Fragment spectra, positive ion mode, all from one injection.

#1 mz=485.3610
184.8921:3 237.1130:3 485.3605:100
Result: Ion formula C29H50NaO4+; adduct and structure open. Another ion of the same compound would help confirm this. Eluted at 504 s.

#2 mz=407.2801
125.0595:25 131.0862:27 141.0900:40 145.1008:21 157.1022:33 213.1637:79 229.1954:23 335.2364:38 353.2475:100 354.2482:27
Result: C24H39O5+; most likely C24H38O5 as [M+H]+. No structure assigned. Likely class: Steroids and steroid derivatives. Eluted at 318 s.
Peak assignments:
- 125.0595: C7H9O2+
- 131.0862: C10H11+
- 141.0900: C8H13O2+
- 145.1008: C11H13+
- 213.1637: C16H21+
- 229.1954: C17H25+
- 335.2364: C24H31O+ (H8O4 lost)
- 353.2475: C24H33O2+ (3 H2O lost)
Structure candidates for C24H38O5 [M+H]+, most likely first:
- CC(CCC(=O)O)C1CCC2C3C(=CC(O)C12C)C1(C)CCC(O)CC1CC3O 10%
- 3alpha,12beta-Dihydroxy-11-oxo-5beta-cholan-24-oic Acid, CC(CCC(=O)O)C1CCC2C3CCC4CC(O)CCC4(C)C3C(=O)C(O)C12C 6%
- CC(CCC(=O)O)C1CCC2C3C(O)CC4CC(O)CCC4(C)C3C(=O)CC12C 3%
- something else 81%

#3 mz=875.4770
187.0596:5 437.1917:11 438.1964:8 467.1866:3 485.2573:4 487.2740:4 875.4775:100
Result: Ion formula probably C45H72NaO15+. Eluted at 356 s.
Peak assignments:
- 187.0596: C8H11O5+
- 437.1917: C24H30NaO6+
- 467.1866: C21H32NaO10+
- 485.2573: C21H41O12+
- 487.2740: C21H43O12+
- 875.4775: C45H72NaO15+ (precursor)

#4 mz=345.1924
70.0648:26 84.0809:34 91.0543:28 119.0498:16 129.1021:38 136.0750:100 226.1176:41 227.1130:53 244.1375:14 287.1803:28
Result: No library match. Tentative formulas, best first: C18H25N4O3+ (72% of fragment height). Small ions: 129.1021 C6H13N2O+, 91.0543 C7H7+, 84.0809 C5H10N+, 70.0648 C4H8N+. Eluted at 164 s.

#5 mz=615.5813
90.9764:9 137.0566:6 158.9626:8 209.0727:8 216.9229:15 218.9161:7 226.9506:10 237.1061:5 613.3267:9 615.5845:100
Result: Likely inorganic or metal-containing ion. A better scan would help confirm this. Eluted at 720 s.

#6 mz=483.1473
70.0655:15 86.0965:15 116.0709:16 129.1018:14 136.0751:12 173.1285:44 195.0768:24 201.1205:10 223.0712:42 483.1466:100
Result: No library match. No confident formula. Small ions: 173.1285 C8H17N2O2+, 129.1018 C6H13N2O+, 116.0709 C5H10NO2+, 86.0965 C5H12N+, 70.0655 C4H8N+. Eluted at 192 s.

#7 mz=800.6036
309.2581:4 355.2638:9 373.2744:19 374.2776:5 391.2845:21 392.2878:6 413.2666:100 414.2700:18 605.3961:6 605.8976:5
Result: Ion formula probably C48H82NO8+. Another ion of the same compound would help confirm this. Eluted at 348 s.
Peak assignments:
- 309.2581: C23H33+
- 355.2638: C24H35O2+
- 373.2744: C24H37O3+
- 391.2845: C24H39O4+
- 413.2666: C26H37O4+

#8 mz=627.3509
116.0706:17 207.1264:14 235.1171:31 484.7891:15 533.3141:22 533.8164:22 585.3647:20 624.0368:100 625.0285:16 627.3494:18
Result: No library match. No confident formula. Small ions: 116.0706 C5H10NO2+. Eluted at 221 s.

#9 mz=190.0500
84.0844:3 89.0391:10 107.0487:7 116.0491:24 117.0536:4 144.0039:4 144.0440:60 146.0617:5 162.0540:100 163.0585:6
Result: Likely Kynurenic acid, O=C(O)c1cc(=O)c2ccccc2[nH]1 (C10H7NO3, [M+H]+). Likely class: Quinolines and derivatives. Eluted at 155 s.
Peak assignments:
- 89.0391: C7H5+
- 107.0487: C7H7O+ (C3HNO2 lost)
- 116.0491: C8H6N+ (C2H2O3 lost)
- 144.0440: C9H6NO+ (CH2O2 lost)
- 162.0540: C9H8NO2+ (CO lost)
Structure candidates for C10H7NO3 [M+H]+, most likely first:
- Kynurenic acid, O=C(O)c1cc(=O)c2ccccc2[nH]1 78%
- 8-hydroxy-2-quinolinecarboxylic acid, O=C(O)c1ccc2cccc(O)c2n1 5%
- something else 17%

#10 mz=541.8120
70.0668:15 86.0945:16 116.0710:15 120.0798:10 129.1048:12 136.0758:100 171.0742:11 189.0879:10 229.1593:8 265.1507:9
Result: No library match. No confident formula. Small ions: 136.0758 C8H10NO+, 116.0710 C5H10NO2+. Eluted at 200 s.

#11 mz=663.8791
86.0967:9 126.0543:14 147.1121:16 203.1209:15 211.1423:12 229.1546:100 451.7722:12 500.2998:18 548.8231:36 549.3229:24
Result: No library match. No confident formula. Small ions: 147.1121 C6H15N2O2+, 86.0967 C5H12N+. Eluted at 258 s.

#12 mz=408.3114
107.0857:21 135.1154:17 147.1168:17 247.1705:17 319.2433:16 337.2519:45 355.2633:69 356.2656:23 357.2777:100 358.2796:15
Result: Ion formula C24H42NO4+; adduct and structure open. Eluted at 372 s.

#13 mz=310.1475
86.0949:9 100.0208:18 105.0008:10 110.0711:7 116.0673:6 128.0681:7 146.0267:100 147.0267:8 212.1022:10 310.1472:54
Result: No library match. Tentative formulas, best first: C16H24NO3S+ (47% of fragment height). The first would be C16H23NO3S as [M+H]+. Under C16H24NO3S+: peaks explained: 147.0267 C9H7S+, 146.0267 C5H8NO2S+, 105.0008 C3H5O2S+, 100.0208 C4H6NS+. Eluted at 170 s.

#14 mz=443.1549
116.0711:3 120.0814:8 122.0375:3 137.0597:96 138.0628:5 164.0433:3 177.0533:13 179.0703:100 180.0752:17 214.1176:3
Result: Ion formula probably C20H27O11+. Eluted at 190 s.
Peak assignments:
- 137.0597: C8H9O2+
- 179.0703: C10H11O3+

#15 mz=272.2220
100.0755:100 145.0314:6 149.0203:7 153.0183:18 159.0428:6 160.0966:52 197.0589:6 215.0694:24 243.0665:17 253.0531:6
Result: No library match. Tentative formulas, best first: C15H30NO3+ (30% of fragment height). Small ions: 160.0966 C7H14NO3+, 100.0755 C5H10NO+. Eluted at 279 s.

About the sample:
Sample origin: Acinonyx jubatus
Instrument: maXis
This injection: time: DAY 20; health: healthy; method: C18 positive ESI maXis; treatment: diet change to new meat diet; material: feces
Study: SEED - Cheetah diet / liver necrosis study -- data with LC RT shift
